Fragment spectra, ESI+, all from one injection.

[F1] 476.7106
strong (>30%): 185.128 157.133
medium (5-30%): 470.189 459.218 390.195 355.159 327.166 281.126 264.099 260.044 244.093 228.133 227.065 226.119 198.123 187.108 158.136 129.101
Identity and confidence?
Small ions: 157.133 C8H17N2O+. RT = 2.0 min

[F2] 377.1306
strong (>30%): 227.066 217.081 [C8H13N2O5+] 182.044 [C8H8NO4+] 133.060 [C4H9N2O3+] 102.055 [C4H8NO2+]
medium (5-30%): 245.076 [C9H13N2O6+] 244.091 [C9H14N3O5+] 228.054 218.083 200.056 199.070 [C8H11N2O4+] 185.057 181.060 [C8H9N2O3+] 172.060 [C7H10NO4+] 171.077 [C10H9N3+•] 154.050 [C7H8NO3+] 136.038 [C7H6NO2+] 130.050
Identity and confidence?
Tentatively Asp-Glu-Asn, NC(=O)CC(NC(=O)C(CCC(=O)O)NC(=O)C(N)CC(=O)O)C(=O)O or a related isomer (C13H20N4O9, [M+H]+). RT = 1.7 min.
Ranked candidates for C13H20N4O9 [M+H]+: Asp-Glu-Asn, NC(=O)CC(NC(=O)C(CCC(=O)O)NC(=O)C(N)CC(=O)O)C(=O)O (65%) | something else (35%)

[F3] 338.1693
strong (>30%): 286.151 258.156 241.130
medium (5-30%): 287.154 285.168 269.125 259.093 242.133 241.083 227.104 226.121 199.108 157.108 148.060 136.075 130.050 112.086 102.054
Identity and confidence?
Small ions: 136.075 C8H10NO+, 130.050 C5H8NO3+, 112.086 C5H10N3+, 102.054 C4H8NO2+. RT = 2.1 min

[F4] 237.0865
strong (>30%): 146.059 [C9H8NO+ (C2H5NO3 lost)]
medium (5-30%): 181.096 [C9H13N2O2+ (C2O2 lost)] 147.062 136.076 [C8H10NO+] 128.048
weak (<5%): 192.104 148.038 123.044 119.050 118.063 110.071
Best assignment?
Likely formula C11H12N2O4 ([M+H]+, ion C11H13N2O4+). RT = 1.9 min.
Ranked candidates for C11H12N2O4 [M+H]+: 3-(3-hydroxy-2-oxo-2,3-dihydro-1H-indol-3-yl)-alanine, NC(CC1(O)C(=O)Nc2ccccc21)C(=O)O (22%) | Formylkynurenine, NC(CC(=O)c1ccccc1NC=O)C(=O)O (11%) | something else (67%)

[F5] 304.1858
strong (>30%): 244.140 227.114 [C11H17NO4+•] 191.102 [C7H15N2O4+] 173.128 [C8H17N2O2+] 173.093 157.132 [C8H17N2O+] 136.076 120.066 [C4H10NO3+]
medium (5-30%): 285.119 215.137 [C10H19N2O3+ (C3H7NO2 lost)] 209.102 200.139 [C9H18N3O2+] 185.129 185.094 [C11H11N3+•] 143.117 [C7H15N2O+] 130.046 129.101 [C6H13N2O+] 110.071 [C5H8N3+]
Identity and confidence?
Likely formula C13H25N3O5 ([M+H]+, ion C13H26N3O5+). RT = 1.9 min

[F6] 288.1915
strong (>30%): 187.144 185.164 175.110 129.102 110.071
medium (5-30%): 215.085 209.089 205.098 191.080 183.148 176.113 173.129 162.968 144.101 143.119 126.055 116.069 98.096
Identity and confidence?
Small ions: 144.101 C7H14NO2+, 129.102 C6H13N2O+, 98.096 C6H12N+. Candidate ion formulas, none certain: C13H26N3O4+ 0.31. RT = 2.0 min

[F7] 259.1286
strong (>30%): 213.123 [C10H17N2O3+ (CH2O2 lost)] 195.112 [C10H15N2O2+ (CH2O2 + H2O lost)] 168.102 [C9H14NO2+ (C2H5NO3 lost)]
medium (5-30%): 259.130 [precursor] 242.116 214.119 197.092 [C9H13N2O3+ (C2H6O2 lost)] 196.112 184.106 170.082 169.100 143.117 [C7H15N2O+] 142.051 140.072 129.105 122.096 [C8H12N+] 114.054 [C5H8NO2+] 110.072
What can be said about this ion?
Ion formula probably C11H19N2O5+. RT = 2.1 min

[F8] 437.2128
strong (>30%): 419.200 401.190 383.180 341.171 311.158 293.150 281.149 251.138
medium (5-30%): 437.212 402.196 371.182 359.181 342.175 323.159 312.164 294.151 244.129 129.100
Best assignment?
Mass differences fit H2O to 419.200, 2 H2O to 401.190, 3 H2O to 383.180. RT = 2.0 min

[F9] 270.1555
strong (>30%): 193.097 [C10H13N2O2+ (CH7N3O lost)]
medium (5-30%): 252.144 [C11H18N5O2+ (H2O lost)] 235.120 211.107 [C10H15N2O3+ (CH5N3 lost)] 195.113 194.100 191.082 165.101 [C9H13N2O+] 165.064 [C8H9N2O2+] 137.108 136.076 129.104 110.071 [C5H8N3+] 98.060 [C5H8NO+]
weak (<5%): 209.096 175.118 [C6H15N4O2+ (C5H5NO lost)] 166.088 112.084
What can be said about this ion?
Likely formula C11H19N5O3 ([M+H]+, ion C11H20N5O3+). RT = 1.6 min

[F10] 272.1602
strong (>30%): 215.137 [C10H19N2O3+ (C2H3NO lost)] 155.081 [C7H11N2O2+] 129.102 [C6H13N2O+] 127.085 [C6H11N2O+] 110.070 [C5H8N3+]
medium (5-30%): 231.123 227.141 209.091 [C10H13N2O3+ (C2H9NO lost)] 169.135 167.115 156.080 [C11H10N+] 138.047 137.044 136.074 [C8H10NO+] 130.046 128.088 101.071 [C4H9N2O+] 95.060 [C5H7N2+]
What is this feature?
Likely formula C12H21N3O4 ([M+H]+, ion C12H22N3O4+). Class: Carboxylic acids and derivatives. RT = 1.8 min.
Ranked candidates for C12H21N3O4 [M+H]+: Gly-Pro-Val, CC(C)C(NC(=O)C1CCCN1C(=O)CN)C(=O)O (15%) | something else (85%)

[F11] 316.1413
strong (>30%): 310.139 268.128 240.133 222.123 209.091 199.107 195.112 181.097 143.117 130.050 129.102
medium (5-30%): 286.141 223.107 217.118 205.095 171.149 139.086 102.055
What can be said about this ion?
Small ions: 143.117 C7H15N2O+, 139.086 C7H11N2O+, 130.050 C5H8NO3+, 129.102 C6H13N2O+, 102.055 C4H8NO2+. Candidate ion formulas, none certain: C13H23N3O4P+ 0.11. RT = 1.8 min

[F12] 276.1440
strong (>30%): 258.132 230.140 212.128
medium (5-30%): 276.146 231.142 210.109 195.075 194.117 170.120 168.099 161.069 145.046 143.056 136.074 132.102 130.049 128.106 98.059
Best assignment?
Ion formula probably C12H22NO6+. This scan alone may not settle the call. RT = 1.7 min

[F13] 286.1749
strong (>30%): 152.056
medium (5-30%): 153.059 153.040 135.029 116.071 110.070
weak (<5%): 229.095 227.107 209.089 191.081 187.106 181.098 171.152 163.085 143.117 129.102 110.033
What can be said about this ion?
Ion formula probably C13H24N3O4+. This ion alone may not settle the call. Some main peaks are unassigned, so the spectrum may be mixed. RT = 1.8 min

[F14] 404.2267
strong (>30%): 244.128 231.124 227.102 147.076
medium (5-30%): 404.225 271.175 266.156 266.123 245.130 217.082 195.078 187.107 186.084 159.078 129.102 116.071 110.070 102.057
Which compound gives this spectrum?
Small ions: 129.102 C6H13N2O+. RT = 1.9 min

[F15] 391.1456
strong (>30%): 259.092 [C10H15N2O6+] 258.107 [C10H16N3O5+] 244.093 [C11H16O6+•] 241.081 [C10H13N2O5+] 182.044 [C8H8NO4+] 133.060 [C4H9N2O3+] 130.049 [C5H8NO3+]
medium (5-30%): 264.096 [C12H14N3O4+] 226.081 [C9H12N3O4+] 216.097 [C8H14N3O4+] 213.084 199.070 [C8H11N2O4+] 198.086 [C8H12N3O3+] 195.077 154.049 [C7H8NO3+] 148.060 [C5H10NO4+] 147.076 [C5H11N2O3+] 129.064
What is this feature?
Tentatively Glu-Glu-Asn, NC(=O)CC(NC(=O)C(CCC(=O)O)NC(=O)C(N)CCC(=O)O)C(=O)O or a related isomer (C14H22N4O9, [M+H]+). RT = 1.7 min

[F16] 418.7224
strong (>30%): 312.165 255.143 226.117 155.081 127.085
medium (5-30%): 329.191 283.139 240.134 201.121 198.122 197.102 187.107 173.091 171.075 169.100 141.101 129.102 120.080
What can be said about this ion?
Small ions: 173.091 C7H13N2O3+, 171.075 C7H11N2O3+, 169.100 C13H13+, 155.081 C7H11N2O2+, 141.101 C7H13N2O+, 129.102 C6H13N2O+, 120.080 C8H10N+. RT = 2.0 min

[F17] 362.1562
strong (>30%): 187.107 [C8H15N2O3+] 142.085 [C7H12NO2+]
medium (5-30%): 249.109 229.119 227.064 188.108 183.112 [C9H15N2O2+] 170.079 169.096 [C8H13N2O2+] 148.059 [C5H10NO4+] 133.059 [C4H9N2O3+] 130.048 129.101 [C6H13N2O+] 127.086 [C6H11N2O+] 110.071 [C5H8N3+] 98.023 [C4H4NO2+]
weak (<5%): 239.100 210.036
Identity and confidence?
Tentatively Asp-Val-Glu, CC(C)C(NC(=O)C(N)CC(=O)O)C(=O)NC(CCC(=O)O)C(=O)O or a related isomer (C14H23N3O8, [M+H]+). RT = 1.8 min.
Ranked candidates for C14H23N3O8 [M+H]+: Asp-Val-Glu, CC(C)C(NC(=O)C(N)CC(=O)O)C(=O)NC(CCC(=O)O)C(=O)O (33%) | something else (67%)

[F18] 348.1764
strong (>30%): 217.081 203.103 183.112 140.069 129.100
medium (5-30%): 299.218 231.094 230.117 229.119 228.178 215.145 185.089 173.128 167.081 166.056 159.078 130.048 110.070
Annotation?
Ion formula C14H26N3O7+; adduct and structure open. This scan alone may not settle the call. RT = 2.0 min

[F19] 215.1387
strong (>30%): 170.093 129.101 [C6H13N2O+ (C4H6O2 lost)] 116.071 [C5H10NO2+ (C5H9NO lost)]
medium (5-30%): 215.136 [precursor] 197.166 187.107 [C8H15N2O3+ (C2H4 lost)] 174.135 159.076 [C6H11N2O3+ (C4H8 lost)] 157.105 155.115 146.129 141.067 126.075 125.072 117.070 [C9H9+ (CH10N2O3 lost)] 111.093 110.071
weak (<5%): 196.083
Identity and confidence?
Likely formula C10H18N2O3 ([M+H]+, ion C10H19N2O3+). Class: Carboxylic acids and derivatives. RT = 2.0 min

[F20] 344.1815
strong (>30%): 227.102 [C10H15N2O4+] 201.123 [C9H17N2O3+] 187.108 [C8H15N2O3+] 116.070 [C5H10NO2+] 102.055 [C4H8NO2+]
medium (5-30%): 244.130 230.117 229.117 [C10H17N2O4+] 228.105 209.091 [C10H13N2O3+] 202.127 183.111 [C9H15N2O2+] 181.096 [C9H13N2O2+] 155.081 [C7H11N2O2+] 127.086 [C6H11N2O+] 117.073
weak (<5%): 188.110 156.102 [C8H14NO2+]
Identity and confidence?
Likely formula C15H25N3O6 ([M+H]+, ion C15H26N3O6+). RT = 2.1 min

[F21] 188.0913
strong (>30%): 142.086 [C7H12NO2+ (CH2O2 lost)] 139.085 128.070 [C6H10NO2+ (C2H4O2 lost)] 124.075 [C7H10NO+ (CH2O2 + H2O lost)]
medium (5-30%): 172.084 169.034 162.104 153.955 145.076 125.077 122.022 [C6H4NO2+ (C2H10O2 lost)] 121.074 118.969 118.940 115.053 110.072 103.052 96.078
Identity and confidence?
Likely formula C8H13NO4 ([M+H]+, ion C8H14NO4+). Class: Carboxylic acids and derivatives. RT = 2.0 min

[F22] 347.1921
strong (>30%): 234.109 217.082 216.097 [C8H14N3O4+] 200.053 [C8H10NO5+] 183.112 [C9H15N2O2+] 130.049 [C5H8NO3+]
medium (5-30%): 299.217 235.093 [C11H13N3O3+•] 228.181 199.070 [C8H11N2O4+] 187.143 [C9H19N2O2+] 175.070 [C6H11N2O4+] 171.075 [C7H11N2O3+] 157.060 [C6H9N2O3+] 154.049 [C7H8NO3+] 136.039 [C7H6NO2+] 120.064 [C4H10NO3+] 110.070 [C5H8N3+]
What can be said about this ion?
Likely formula C14H26N4O6 ([M+H]+, ion C14H27N4O6+). Class: Polypeptides. RT = 1.8 min.
Ranked candidates for C14H26N4O6 [M+H]+: Ile-Asn-Thr, CCC(C)C(N)C(=O)NC(CC(N)=O)C(=O)NC(C(=O)O)C(C)O (10%) | Leu-Asn-Thr, CC(C)CC(N)C(=O)NC(CC(N)=O)C(=O)NC(C(=O)O)C(C)O (8%) | something else (82%)

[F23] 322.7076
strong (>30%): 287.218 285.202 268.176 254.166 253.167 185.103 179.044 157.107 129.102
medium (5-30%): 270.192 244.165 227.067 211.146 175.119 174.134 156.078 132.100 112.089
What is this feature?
Unassigned. RT = 2.0 min

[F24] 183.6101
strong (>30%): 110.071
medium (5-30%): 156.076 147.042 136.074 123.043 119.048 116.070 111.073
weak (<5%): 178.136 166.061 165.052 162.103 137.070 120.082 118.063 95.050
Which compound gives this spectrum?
No confident match or formula. RT = 1.7 min

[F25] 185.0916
strong (>30%): 185.090 [precursor] 137.071 [C7H9N2O+ (CH4O2 lost)] 110.071 98.060 [C5H8NO+ (C3H5NO2 lost)]
medium (5-30%): 168.085 167.079 157.095 156.076 154.072 [C7H10N2O2+•] 149.069 139.086 [C7H11N2O+ (CH2O2 lost)] 135.053 130.085 [C6H12NO2+ (C2HNO lost)] 125.067 121.077 119.058 116.068 109.076 [C6H9N2+ (C2H4O3 lost)]
What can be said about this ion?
Likely formula C8H12N2O3 ([M+H]+, ion C8H13N2O3+). RT = 1.9 min

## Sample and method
Species: Cutibacterium acnes
Acquired on: maXis
Study design: Cutibacterium acnes and Staphylococcus aureus skin bacteria were grown alone and together in BHI medium under anaerobic conditions for several days. Culture supernatants were profiled by LC-MS/MS to find metabolites changed by coculture, alongside medium and analysis blanks.
Material: culture supernatant
Time: day 9
Medium: BHI broth, anaerobic
Treatment: monoculture
Strain: KPA171202
Extract: methanol-water (4:1)
Project: C.acnes and S.aureus BHI coculture
